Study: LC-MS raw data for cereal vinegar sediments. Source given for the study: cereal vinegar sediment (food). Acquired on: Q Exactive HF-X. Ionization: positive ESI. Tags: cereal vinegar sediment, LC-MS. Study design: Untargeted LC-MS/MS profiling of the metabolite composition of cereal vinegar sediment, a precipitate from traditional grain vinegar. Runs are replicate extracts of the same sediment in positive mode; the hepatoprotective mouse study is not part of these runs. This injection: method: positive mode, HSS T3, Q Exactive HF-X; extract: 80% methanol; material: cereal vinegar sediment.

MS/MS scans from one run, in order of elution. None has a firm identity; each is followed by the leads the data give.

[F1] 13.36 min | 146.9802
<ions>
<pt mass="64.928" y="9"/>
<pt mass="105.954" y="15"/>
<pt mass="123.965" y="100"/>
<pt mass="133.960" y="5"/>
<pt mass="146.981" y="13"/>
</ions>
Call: Probably not a sample metabolite as such: magnesium adduct ion, MgC2H4N2O2Cl+. (p = 0.69)

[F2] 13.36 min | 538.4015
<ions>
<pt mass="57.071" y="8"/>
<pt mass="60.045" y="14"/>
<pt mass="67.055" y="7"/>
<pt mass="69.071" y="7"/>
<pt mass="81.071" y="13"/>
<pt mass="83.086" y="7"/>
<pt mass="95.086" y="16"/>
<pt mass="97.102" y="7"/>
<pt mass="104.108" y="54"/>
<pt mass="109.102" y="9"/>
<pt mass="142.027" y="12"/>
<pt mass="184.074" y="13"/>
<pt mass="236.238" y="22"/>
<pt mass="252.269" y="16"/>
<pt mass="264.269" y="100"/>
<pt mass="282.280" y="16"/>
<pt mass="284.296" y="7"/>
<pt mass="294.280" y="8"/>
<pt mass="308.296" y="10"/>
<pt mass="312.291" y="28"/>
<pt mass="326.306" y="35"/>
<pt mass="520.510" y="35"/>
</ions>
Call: Formula candidates: C31H57NO4P+ (93% of fragment height). Top candidate: [M+H]+ of C31H56NO4P. If C31H57NO4P+: fragments: 308.296 C20H38NO+, 294.280 C19H36NO+, 284.296 C18H38NO+, 282.280 C18H36NO+, 264.269 C18H34N+, 252.269 C17H34N+, 236.238 C16H30N+, 184.074 C5H15NO4P+, 142.027 C2H9NO4P+, 109.102 C8H13+, 104.108 C5H14NO+, 97.102 C7H13+, 95.086 C7H11+, 83.086 C6H11+, 81.071 C6H9+, 69.071 C5H9+, 67.055 C5H7+, 60.045 C2H6NO+, 57.071 C4H9+.

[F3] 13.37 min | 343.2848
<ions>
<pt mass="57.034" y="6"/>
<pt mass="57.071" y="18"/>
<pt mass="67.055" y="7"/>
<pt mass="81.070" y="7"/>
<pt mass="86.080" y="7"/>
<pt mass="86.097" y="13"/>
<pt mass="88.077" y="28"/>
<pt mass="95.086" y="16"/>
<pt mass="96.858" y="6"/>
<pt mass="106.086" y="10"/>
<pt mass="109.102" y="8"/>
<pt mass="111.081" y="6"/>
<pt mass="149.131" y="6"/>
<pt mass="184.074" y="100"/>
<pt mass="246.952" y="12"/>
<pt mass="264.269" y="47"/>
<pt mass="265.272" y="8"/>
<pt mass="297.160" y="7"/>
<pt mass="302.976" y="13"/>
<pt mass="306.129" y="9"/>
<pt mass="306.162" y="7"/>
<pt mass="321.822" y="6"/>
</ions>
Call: By mass alone: 111.081 C7H11O+, 109.102 C8H13+, 106.086 C4H12NO2+, 95.086 C7H11+, 88.077 C4H10NO+, 86.097 C5H12N+, 81.070 C6H9+, 67.055 C5H7+, 57.071 C4H9+, 57.034 C3H5O+.
